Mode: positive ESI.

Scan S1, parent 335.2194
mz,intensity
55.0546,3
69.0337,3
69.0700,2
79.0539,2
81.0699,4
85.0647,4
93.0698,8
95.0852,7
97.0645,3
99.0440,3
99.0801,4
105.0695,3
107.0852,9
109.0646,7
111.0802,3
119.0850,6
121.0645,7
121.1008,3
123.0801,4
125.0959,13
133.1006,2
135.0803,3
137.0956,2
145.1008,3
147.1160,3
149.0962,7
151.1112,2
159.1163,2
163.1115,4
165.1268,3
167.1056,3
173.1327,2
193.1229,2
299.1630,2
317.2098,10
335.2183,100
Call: Losses from the precursor: H2O to 317.2098. By mass alone: 159.1163 C12H15+, 145.1008 C11H13+, 135.0803 C9H11O+, 133.1006 C10H13+, 125.0959 C8H13O+, 123.0801 C8H11O+, 121.1008 C9H13+, 121.0645 C8H9O+, 119.0850 C9H11+, 111.0802 C7H11O+, 109.0646 C7H9O+, 107.0852 C8H11+, 105.0695 C8H9+, 99.0801 C6H11O+, 99.0440 C5H7O2+, 97.0645 C6H9O+, 95.0852 C7H11+, 93.0698 C7H9+, 85.0647 C5H9O+, 81.0699 C6H9+, 79.0539 C6H7+, 69.0700 C5H9+, 69.0337 C4H5O+, 55.0546 C4H7+. Formula candidates: C18H32NaO4+ 0.23. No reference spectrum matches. RT = 5.2 min

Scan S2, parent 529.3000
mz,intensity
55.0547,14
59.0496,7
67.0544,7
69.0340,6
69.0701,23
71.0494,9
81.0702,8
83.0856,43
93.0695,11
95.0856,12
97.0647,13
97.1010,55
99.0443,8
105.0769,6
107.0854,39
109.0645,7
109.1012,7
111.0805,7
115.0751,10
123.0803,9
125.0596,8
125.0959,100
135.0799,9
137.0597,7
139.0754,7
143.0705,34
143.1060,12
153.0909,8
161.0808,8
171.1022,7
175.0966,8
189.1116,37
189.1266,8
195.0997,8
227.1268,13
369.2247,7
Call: Tentative composition C27H45O10+. This ion alone may not settle the call. RT = 5.1 min.
Peak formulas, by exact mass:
m/z 227.1268 C12H19O4+
m/z 189.1266 C13H17O+
m/z 189.1116 C9H17O4+
m/z 175.0966 C8H15O4+
m/z 171.1022 C9H15O3+
m/z 161.0808 C7H13O4+
m/z 153.0909 C9H13O2+
m/z 143.1060 C8H15O2+
m/z 143.0705 C7H11O3+
m/z 139.0754 C8H11O2+
m/z 137.0597 C8H9O2+
m/z 135.0799 C9H11O+
m/z 125.0959 C8H13O+
m/z 125.0596 C7H9O2+
m/z 123.0803 C8H11O+
m/z 115.0751 C6H11O2+
m/z 111.0805 C7H11O+
m/z 109.1012 C8H13+
m/z 109.0645 C7H9O+
m/z 107.0854 C8H11+
m/z 99.0443 C5H7O2+
m/z 97.1010 C7H13+
m/z 97.0647 C6H9O+
m/z 95.0856 C7H11+
m/z 93.0695 C7H9+
m/z 83.0856 C6H11+
m/z 81.0702 C6H9+
m/z 71.0494 C4H7O+
m/z 69.0701 C5H9+
m/z 69.0340 C4H5O+
m/z 67.0544 C5H7+
m/z 59.0496 C3H7O+
m/z 55.0547 C4H7+

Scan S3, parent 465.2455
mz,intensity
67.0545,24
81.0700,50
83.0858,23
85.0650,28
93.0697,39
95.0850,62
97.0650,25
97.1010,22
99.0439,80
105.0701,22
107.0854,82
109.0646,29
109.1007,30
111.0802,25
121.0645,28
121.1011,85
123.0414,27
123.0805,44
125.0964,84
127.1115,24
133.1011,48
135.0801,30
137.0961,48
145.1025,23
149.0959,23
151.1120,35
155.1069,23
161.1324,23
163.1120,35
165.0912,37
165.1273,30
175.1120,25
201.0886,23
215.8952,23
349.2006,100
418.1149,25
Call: Tentative composition C23H38NaO8+. This scan alone may not settle the call. RT = 5.1 min.
Peak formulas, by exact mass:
m/z 349.2006 C20H29O5+
m/z 201.0886 C11H14NaO2+
m/z 175.1120 C12H15O+
m/z 165.1273 C11H17O+
m/z 165.0912 C10H13O2+
m/z 163.1120 C11H15O+
m/z 161.1324 C12H17+
m/z 155.1069 C9H15O2+
m/z 151.1120 C10H15O+
m/z 149.0959 C10H13O+
m/z 137.0961 C9H13O+
m/z 135.0801 C9H11O+
m/z 133.1011 C10H13+
m/z 127.1115 C8H15O+
m/z 125.0964 C8H13O+
m/z 123.0805 C8H11O+
m/z 123.0414 C5H8NaO2+
m/z 121.1011 C9H13+
m/z 121.0645 C8H9O+
m/z 111.0802 C7H11O+
m/z 109.1007 C8H13+
m/z 109.0646 C7H9O+
m/z 107.0854 C8H11+
m/z 105.0701 C8H9+
m/z 99.0439 C5H7O2+
m/z 97.1010 C7H13+
m/z 97.0650 C6H9O+
m/z 95.0850 C7H11+
m/z 93.0697 C7H9+
m/z 85.0650 C5H9O+
m/z 83.0858 C6H11+
m/z 81.0700 C6H9+
m/z 67.0545 C5H7+

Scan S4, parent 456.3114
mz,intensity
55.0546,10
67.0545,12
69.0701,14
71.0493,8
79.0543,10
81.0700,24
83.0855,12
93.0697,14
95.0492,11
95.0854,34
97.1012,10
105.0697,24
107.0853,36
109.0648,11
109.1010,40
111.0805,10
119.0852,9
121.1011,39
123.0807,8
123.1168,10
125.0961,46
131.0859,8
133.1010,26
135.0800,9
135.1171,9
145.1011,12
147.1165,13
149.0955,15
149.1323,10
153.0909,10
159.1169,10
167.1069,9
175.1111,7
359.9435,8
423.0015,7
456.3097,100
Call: Tentative composition C28H42NO4+. RT = 5.2 min.
Peak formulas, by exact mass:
m/z 456.3097 precursor
m/z 175.1111 C12H15O+
m/z 167.1069 C10H15O2+
m/z 159.1169 C12H15+
m/z 153.0909 C9H13O2+
m/z 149.1323 C11H17+
m/z 149.0955 C10H13O+
m/z 147.1165 C11H15+
m/z 145.1011 C11H13+
m/z 135.1171 C10H15+
m/z 135.0800 C9H11O+
m/z 133.1010 C10H13+
m/z 131.0859 C10H11+
m/z 125.0961 C8H13O+
m/z 123.1168 C9H15+
m/z 123.0807 C8H11O+
m/z 121.1011 C9H13+
m/z 119.0852 C9H11+
m/z 111.0805 C7H11O+
m/z 109.1010 C8H13+
m/z 109.0648 C7H9O+
m/z 107.0853 C8H11+
m/z 105.0697 C8H9+
m/z 97.1012 C7H13+
m/z 95.0854 C7H11+
m/z 95.0492 C6H7O+
m/z 93.0697 C7H9+
m/z 83.0855 C6H11+
m/z 81.0700 C6H9+
m/z 79.0543 C6H7+
m/z 71.0493 C4H7O+
m/z 69.0701 C5H9+
m/z 67.0545 C5H7+
m/z 55.0546 C4H7+

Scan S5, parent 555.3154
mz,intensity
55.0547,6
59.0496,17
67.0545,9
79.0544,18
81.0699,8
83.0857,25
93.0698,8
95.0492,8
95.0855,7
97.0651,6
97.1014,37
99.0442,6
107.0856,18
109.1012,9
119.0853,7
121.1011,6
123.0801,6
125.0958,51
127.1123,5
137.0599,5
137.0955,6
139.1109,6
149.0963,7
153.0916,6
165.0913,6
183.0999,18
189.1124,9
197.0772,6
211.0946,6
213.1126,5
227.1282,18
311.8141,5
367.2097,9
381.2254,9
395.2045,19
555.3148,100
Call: By mass alone: 165.0913 C10H13O2+, 149.0963 C10H13O+, 137.0599 C8H9O2+, 125.0958 C8H13O+, 123.0801 C8H11O+, 121.1011 C9H13+, 119.0853 C9H11+, 109.1012 C8H13+, 107.0856 C8H11+, 99.0442 C5H7O2+, 97.1014 C7H13+, 97.0651 C6H9O+, 95.0855 C7H11+, 95.0492 C6H7O+, 93.0698 C7H9+, 83.0857 C6H11+, 81.0699 C6H9+, 79.0544 C6H7+, 67.0545 C5H7+, 59.0496 C3H7O+, 55.0547 C4H7+. No formula scored well. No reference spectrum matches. RT = 5.1 min

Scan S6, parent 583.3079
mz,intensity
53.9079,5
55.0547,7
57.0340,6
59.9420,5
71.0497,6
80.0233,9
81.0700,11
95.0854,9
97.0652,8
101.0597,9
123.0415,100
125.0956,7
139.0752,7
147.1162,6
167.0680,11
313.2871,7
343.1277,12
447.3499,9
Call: Tentative composition C28H48NaO11+. RT = 5.2 min.
Peak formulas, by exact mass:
m/z 167.0680 C7H12NaO3+
m/z 147.1162 C11H15+
m/z 139.0752 C8H11O2+
m/z 125.0956 C8H13O+
m/z 123.0415 C5H8NaO2+
m/z 101.0597 C5H9O2+
m/z 97.0652 C6H9O+
m/z 95.0854 C7H11+
m/z 81.0700 C6H9+
m/z 71.0497 C4H7O+
m/z 57.0340 C3H5O+
m/z 55.0547 C4H7+

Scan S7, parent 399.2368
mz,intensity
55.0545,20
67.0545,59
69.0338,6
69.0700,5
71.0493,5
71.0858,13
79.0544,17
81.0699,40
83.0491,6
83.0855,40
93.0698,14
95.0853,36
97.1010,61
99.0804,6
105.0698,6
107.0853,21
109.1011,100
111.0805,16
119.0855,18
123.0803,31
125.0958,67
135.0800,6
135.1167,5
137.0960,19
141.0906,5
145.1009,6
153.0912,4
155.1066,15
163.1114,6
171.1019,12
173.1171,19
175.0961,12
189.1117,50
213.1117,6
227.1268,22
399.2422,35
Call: Likely formula C21H34O7 ([M+H]+, ion C21H35O7+). RT = 5.2 min.
Peak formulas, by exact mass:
m/z 399.2422 precursor
m/z 227.1268 C12H19O4+
m/z 213.1117 C11H17O4+
m/z 189.1117 C9H17O4+
m/z 175.0961 C8H15O4+
m/z 173.1171 C9H17O3+
m/z 171.1019 C9H15O3+
m/z 163.1114 C11H15O+
m/z 155.1066 C9H15O2+
m/z 153.0912 C9H13O2+
m/z 145.1009 C11H13+
m/z 141.0906 C8H13O2+
m/z 137.0960 C9H13O+
m/z 135.1167 C10H15+
m/z 135.0800 C9H11O+
m/z 125.0958 C8H13O+
m/z 123.0803 C8H11O+
m/z 119.0855 C9H11+
m/z 111.0805 C7H11O+
m/z 109.1011 C8H13+
m/z 107.0853 C8H11+
m/z 105.0698 C8H9+
m/z 99.0804 C6H11O+
m/z 97.1010 C7H13+
m/z 95.0853 C7H11+
m/z 93.0698 C7H9+
m/z 83.0855 C6H11+
m/z 83.0491 C5H7O+
m/z 81.0699 C6H9+
m/z 79.0544 C6H7+
m/z 71.0858 C5H11+
m/z 71.0493 C4H7O+
m/z 69.0700 C5H9+
m/z 69.0338 C4H5O+
m/z 67.0545 C5H7+
m/z 55.0545 C4H7+

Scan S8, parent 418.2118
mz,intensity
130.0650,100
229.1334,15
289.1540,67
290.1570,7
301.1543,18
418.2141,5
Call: Likely formula C25H27N3O3 ([M+H]+, ion C25H28N3O3+). RT = 5.2 min.
Peak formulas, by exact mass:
m/z 418.2141 precursor
m/z 301.1543 C17H21N2O3+
m/z 289.1540 C16H21N2O3+
m/z 229.1334 C14H17N2O+
m/z 130.0650 C9H8N+

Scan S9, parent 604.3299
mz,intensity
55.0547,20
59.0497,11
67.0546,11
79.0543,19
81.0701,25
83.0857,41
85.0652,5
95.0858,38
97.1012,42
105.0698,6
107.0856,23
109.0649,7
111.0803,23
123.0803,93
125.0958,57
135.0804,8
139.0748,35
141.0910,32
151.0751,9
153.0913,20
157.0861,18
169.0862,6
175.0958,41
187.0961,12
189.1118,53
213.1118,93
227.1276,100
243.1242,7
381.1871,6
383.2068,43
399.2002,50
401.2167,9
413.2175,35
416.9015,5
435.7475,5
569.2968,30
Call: By mass alone: 169.0862 C9H13O3+, 157.0861 C8H13O3+, 153.0913 C9H13O2+, 141.0910 C8H13O2+, 135.0804 C9H11O+, 125.0958 C8H13O+, 123.0803 C8H11O+, 111.0803 C7H11O+, 109.0649 C7H9O+, 107.0856 C8H11+, 105.0698 C8H9+, 97.1012 C7H13+, 95.0858 C7H11+, 85.0652 C5H9O+, 83.0857 C6H11+, 81.0701 C6H9+, 79.0543 C6H7+, 67.0546 C5H7+, 59.0497 C3H7O+, 55.0547 C4H7+. Formula candidates: C29H50NO12+ 0.19. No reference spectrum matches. RT = 5.2 min

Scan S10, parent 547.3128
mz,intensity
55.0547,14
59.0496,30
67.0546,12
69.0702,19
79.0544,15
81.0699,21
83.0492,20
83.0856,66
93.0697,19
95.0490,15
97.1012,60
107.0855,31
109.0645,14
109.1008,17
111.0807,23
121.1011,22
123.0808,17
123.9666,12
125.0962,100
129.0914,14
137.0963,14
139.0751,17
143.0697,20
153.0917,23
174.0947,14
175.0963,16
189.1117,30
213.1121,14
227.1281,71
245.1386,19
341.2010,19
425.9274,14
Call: Tentative composition C27H47O11+. This scan alone may not settle the call. RT = 5.1 min.
Peak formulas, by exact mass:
m/z 245.1386 C12H21O5+
m/z 227.1281 C12H19O4+
m/z 213.1121 C11H17O4+
m/z 189.1117 C9H17O4+
m/z 175.0963 C8H15O4+
m/z 153.0917 C9H13O2+
m/z 143.0697 C7H11O3+
m/z 139.0751 C8H11O2+
m/z 137.0963 C9H13O+
m/z 129.0914 C7H13O2+
m/z 125.0962 C8H13O+
m/z 123.0808 C8H11O+
m/z 121.1011 C9H13+
m/z 111.0807 C7H11O+
m/z 109.1008 C8H13+
m/z 109.0645 C7H9O+
m/z 107.0855 C8H11+
m/z 97.1012 C7H13+
m/z 95.0490 C6H7O+
m/z 93.0697 C7H9+
m/z 83.0856 C6H11+
m/z 83.0492 C5H7O+
m/z 81.0699 C6H9+
m/z 79.0544 C6H7+
m/z 69.0702 C5H9+
m/z 67.0546 C5H7+
m/z 59.0496 C3H7O+
m/z 55.0547 C4H7+

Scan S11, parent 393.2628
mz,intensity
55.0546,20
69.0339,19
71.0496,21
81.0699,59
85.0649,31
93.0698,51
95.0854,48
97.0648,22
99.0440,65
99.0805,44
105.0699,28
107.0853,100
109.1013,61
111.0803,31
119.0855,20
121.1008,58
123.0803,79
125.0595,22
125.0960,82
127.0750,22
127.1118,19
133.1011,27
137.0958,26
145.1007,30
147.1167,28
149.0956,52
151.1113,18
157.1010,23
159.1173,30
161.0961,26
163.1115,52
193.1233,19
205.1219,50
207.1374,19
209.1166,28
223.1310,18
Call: Formula candidates: C23H37O5+ 0.90. Assuming C23H37O5+: assigned ions: 209.1166 C12H17O3+, 207.1374 C13H19O2+, 205.1219 C13H17O2+, 163.1115 C11H15O+, 161.0961 C11H13O+, 159.1173 C12H15+, 157.1010 C12H13+, 151.1113 C10H15O+, 149.0956 C10H13O+, 147.1167 C11H15+, 145.1007 C11H13+, 137.0958 C9H13O+, 133.1011 C10H13+, 127.1118 C8H15O+, 127.0750 C7H11O2+, 125.0960 C8H13O+, 125.0595 C7H9O2+, 123.0803 C8H11O+, 121.1008 C9H13+, 119.0855 C9H11+, 111.0803 C7H11O+, 109.1013 C8H13+, 107.0853 C8H11+, 105.0699 C8H9+, 99.0805 C6H11O+, 99.0440 C5H7O2+, 97.0648 C6H9O+, 95.0854 C7H11+, 93.0698 C7H9+, 85.0649 C5H9O+, 81.0699 C6H9+, 71.0496 C4H7O+, 69.0339 C4H5O+, 55.0546 C4H7+. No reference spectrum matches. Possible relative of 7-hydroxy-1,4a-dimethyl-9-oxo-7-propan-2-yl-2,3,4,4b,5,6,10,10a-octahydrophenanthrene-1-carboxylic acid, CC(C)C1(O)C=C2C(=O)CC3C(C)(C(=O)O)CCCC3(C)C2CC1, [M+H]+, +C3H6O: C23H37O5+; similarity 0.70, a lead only. RT = 5.0 min

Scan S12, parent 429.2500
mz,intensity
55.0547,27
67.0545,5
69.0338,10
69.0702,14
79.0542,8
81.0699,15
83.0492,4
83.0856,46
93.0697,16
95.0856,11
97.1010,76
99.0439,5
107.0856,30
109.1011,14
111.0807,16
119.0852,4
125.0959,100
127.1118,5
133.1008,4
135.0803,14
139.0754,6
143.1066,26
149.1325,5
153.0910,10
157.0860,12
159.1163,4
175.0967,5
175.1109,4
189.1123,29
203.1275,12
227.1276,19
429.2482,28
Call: Likely formula C22H36O8 ([M+H]+, ion C22H37O8+). RT = 5.2 min.
Peak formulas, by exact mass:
m/z 429.2482 precursor
m/z 227.1276 C12H19O4+
m/z 203.1275 C10H19O4+
m/z 189.1123 C9H17O4+
m/z 175.1109 C12H15O+
m/z 175.0967 C8H15O4+
m/z 159.1163 C12H15+
m/z 157.0860 C8H13O3+
m/z 153.0910 C9H13O2+
m/z 149.1325 C11H17+
m/z 143.1066 C8H15O2+
m/z 139.0754 C8H11O2+
m/z 135.0803 C9H11O+
m/z 133.1008 C10H13+
m/z 127.1118 C8H15O+
m/z 125.0959 C8H13O+
m/z 119.0852 C9H11+
m/z 111.0807 C7H11O+
m/z 109.1011 C8H13+
m/z 107.0856 C8H11+
m/z 99.0439 C5H7O2+
m/z 97.1010 C7H13+
m/z 95.0856 C7H11+
m/z 93.0697 C7H9+
m/z 83.0856 C6H11+
m/z 83.0492 C5H7O+
m/z 81.0699 C6H9+
m/z 79.0542 C6H7+
m/z 69.0702 C5H9+
m/z 69.0338 C4H5O+
m/z 67.0545 C5H7+
m/z 55.0547 C4H7+

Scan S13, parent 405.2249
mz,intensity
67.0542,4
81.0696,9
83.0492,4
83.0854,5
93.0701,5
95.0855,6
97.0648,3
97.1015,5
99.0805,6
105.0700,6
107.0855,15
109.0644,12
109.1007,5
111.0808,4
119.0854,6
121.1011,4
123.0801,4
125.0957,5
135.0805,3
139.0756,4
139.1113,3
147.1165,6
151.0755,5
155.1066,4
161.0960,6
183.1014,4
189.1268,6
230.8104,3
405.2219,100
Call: By mass alone: 155.1066 C9H15O2+, 151.0755 C9H11O2+, 147.1165 C11H15+, 139.1113 C9H15O+, 139.0756 C8H11O2+, 135.0805 C9H11O+, 125.0957 C8H13O+, 123.0801 C8H11O+, 121.1011 C9H13+, 119.0854 C9H11+, 111.0808 C7H11O+, 109.1007 C8H13+, 109.0644 C7H9O+, 107.0855 C8H11+, 105.0700 C8H9+, 99.0805 C6H11O+, 97.1015 C7H13+, 97.0648 C6H9O+, 95.0855 C7H11+, 93.0701 C7H9+, 83.0854 C6H11+, 83.0492 C5H7O+, 81.0696 C6H9+, 67.0542 C5H7+. Formula candidates: C23H33O6+ 0.34. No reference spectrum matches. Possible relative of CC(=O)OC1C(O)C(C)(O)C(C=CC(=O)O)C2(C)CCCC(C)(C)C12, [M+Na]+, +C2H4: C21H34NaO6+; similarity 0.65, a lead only. RT = 5.2 min

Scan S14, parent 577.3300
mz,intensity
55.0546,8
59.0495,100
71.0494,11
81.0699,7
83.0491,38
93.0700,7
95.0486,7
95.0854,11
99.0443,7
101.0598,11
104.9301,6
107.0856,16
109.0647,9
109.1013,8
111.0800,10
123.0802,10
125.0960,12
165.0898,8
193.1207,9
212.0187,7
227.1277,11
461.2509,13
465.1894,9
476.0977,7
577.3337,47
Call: By mass alone: 125.0960 C8H13O+, 123.0802 C8H11O+, 111.0800 C7H11O+, 109.1013 C8H13+, 109.0647 C7H9O+, 107.0856 C8H11+, 101.0598 C5H9O2+, 99.0443 C5H7O2+, 95.0854 C7H11+, 93.0700 C7H9+, 83.0491 C5H7O+, 81.0699 C6H9+, 71.0494 C4H7O+, 59.0495 C3H7O+, 55.0546 C4H7+. No formula scored well. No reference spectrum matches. RT = 5.2 min

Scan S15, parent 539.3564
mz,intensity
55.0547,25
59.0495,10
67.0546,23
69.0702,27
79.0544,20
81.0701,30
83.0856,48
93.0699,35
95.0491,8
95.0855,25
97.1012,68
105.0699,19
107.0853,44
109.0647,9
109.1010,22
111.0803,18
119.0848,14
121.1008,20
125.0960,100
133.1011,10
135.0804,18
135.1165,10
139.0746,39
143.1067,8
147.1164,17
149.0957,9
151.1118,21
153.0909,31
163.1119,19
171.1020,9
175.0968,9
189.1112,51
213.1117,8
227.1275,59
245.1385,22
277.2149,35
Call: Tentative composition C30H51O8+. RT = 5.2 min.
Peak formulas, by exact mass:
m/z 245.1385 C12H21O5+
m/z 227.1275 C12H19O4+
m/z 213.1117 C11H17O4+
m/z 189.1112 C9H17O4+
m/z 175.0968 C8H15O4+
m/z 171.1020 C9H15O3+
m/z 163.1119 C11H15O+
m/z 153.0909 C9H13O2+
m/z 151.1118 C10H15O+
m/z 149.0957 C10H13O+
m/z 147.1164 C11H15+
m/z 143.1067 C8H15O2+
m/z 139.0746 C8H11O2+
m/z 135.1165 C10H15+
m/z 135.0804 C9H11O+
m/z 133.1011 C10H13+
m/z 125.0960 C8H13O+
m/z 121.1008 C9H13+
m/z 119.0848 C9H11+
m/z 111.0803 C7H11O+
m/z 109.1010 C8H13+
m/z 109.0647 C7H9O+
m/z 107.0853 C8H11+
m/z 105.0699 C8H9+
m/z 97.1012 C7H13+
m/z 95.0855 C7H11+
m/z 95.0491 C6H7O+
m/z 93.0699 C7H9+
m/z 83.0856 C6H11+
m/z 81.0701 C6H9+
m/z 79.0544 C6H7+
m/z 69.0702 C5H9+
m/z 67.0546 C5H7+
m/z 59.0495 C3H7O+
m/z 55.0547 C4H7+

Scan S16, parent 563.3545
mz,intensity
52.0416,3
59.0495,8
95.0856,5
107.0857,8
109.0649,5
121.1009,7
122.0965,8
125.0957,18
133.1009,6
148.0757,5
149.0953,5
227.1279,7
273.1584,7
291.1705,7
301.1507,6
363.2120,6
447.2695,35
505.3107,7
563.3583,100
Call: Tentative composition C32H51O8+. This scan alone may not settle the call. RT = 5.1 min

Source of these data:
Organism: Homo sapiens
Mass spectrometer: Q Exactive
Preparation in this study: Stool extracted with ethanol-water (9:1); reverse-phase C18 LC-MS/MS on a Q Exactive, positive electrospray mode, 5 uL injection.
Material: stool
Method: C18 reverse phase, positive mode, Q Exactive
Extract: ethanol-water (9:1)
Time: visit 2
Treatment: sleep restriction/sleep loss
Project: ONR Primary - Stool
